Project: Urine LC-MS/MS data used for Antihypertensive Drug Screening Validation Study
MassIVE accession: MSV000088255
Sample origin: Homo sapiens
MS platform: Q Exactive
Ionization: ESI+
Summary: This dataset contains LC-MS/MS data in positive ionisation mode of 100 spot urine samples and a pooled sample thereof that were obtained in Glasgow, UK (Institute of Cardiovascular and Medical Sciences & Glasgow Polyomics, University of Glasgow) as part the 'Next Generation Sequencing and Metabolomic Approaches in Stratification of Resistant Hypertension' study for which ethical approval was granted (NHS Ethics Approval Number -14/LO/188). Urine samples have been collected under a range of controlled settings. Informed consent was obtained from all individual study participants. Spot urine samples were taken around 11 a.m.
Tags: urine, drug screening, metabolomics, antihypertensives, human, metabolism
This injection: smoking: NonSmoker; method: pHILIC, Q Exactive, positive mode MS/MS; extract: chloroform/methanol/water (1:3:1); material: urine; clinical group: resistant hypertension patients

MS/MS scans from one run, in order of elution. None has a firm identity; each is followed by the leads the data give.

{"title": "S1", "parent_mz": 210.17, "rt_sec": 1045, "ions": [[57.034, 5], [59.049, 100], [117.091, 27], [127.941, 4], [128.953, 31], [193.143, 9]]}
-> Formula: undetermined. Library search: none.

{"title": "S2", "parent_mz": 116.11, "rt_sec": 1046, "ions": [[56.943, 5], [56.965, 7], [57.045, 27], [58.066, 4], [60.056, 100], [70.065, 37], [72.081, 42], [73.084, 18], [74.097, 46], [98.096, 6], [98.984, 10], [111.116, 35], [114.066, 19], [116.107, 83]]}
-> Formula: undetermined. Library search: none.

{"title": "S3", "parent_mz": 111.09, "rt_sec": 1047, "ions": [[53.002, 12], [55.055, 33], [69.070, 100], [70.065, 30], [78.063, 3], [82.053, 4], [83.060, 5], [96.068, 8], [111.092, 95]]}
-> Fragments with one fitting formula: 70.065 C4H8N+, 69.070 C5H9+, 55.055 C4H7+. Commonly read as 70.065 (proline immonium), though other structures fit. Formula: undetermined. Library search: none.

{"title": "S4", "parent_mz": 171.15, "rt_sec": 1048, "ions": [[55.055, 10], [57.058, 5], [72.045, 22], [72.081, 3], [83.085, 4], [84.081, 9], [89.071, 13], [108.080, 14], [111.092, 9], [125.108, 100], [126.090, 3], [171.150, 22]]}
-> Fragments with one fitting formula: 125.108 C7H13N2+, 111.092 C6H11N2+, 89.071 C3H9N2O+, 84.081 C5H10N+, 72.045 C3H6NO+, 55.055 C4H7+. Formula: undetermined. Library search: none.

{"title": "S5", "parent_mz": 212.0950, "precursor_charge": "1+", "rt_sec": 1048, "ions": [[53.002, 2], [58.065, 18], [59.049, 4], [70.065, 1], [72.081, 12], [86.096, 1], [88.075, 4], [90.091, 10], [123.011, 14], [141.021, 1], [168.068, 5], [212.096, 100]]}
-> Fragments with one fitting formula: 90.091 C4H12NO+, 88.075 C4H10NO+, 72.081 C4H10N+, 59.049 C3H7O+, 58.065 C3H8N+. Formula: undetermined. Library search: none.

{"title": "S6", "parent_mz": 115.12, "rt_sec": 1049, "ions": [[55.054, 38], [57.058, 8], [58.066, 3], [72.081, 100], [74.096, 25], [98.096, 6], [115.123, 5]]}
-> Formula: undetermined. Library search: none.

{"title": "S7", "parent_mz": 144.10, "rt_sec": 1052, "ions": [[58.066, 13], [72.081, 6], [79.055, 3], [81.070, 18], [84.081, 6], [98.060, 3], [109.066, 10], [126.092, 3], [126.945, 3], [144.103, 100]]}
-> Fragments with one fitting formula: 98.060 C5H8NO+, 81.070 C6H9+, 72.081 C4H10N+. Formula: undetermined. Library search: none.

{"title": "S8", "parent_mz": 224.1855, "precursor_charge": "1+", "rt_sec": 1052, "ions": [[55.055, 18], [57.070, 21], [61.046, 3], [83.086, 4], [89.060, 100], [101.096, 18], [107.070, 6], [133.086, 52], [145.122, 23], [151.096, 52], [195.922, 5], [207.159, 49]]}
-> Formula: undetermined. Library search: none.
